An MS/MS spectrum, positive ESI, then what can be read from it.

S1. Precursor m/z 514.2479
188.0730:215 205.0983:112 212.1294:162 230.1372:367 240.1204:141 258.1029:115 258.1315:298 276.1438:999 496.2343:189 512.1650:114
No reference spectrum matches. No formula scored well. Losses from the precursor: H2O to 496.2343. Observed at 1.0 min.

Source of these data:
Listed for the study as a whole: Homo sapiens, Rattus norvegicus
MS platform: maXis
Preparation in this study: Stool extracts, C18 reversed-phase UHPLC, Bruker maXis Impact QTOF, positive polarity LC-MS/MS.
Material: stool
Method: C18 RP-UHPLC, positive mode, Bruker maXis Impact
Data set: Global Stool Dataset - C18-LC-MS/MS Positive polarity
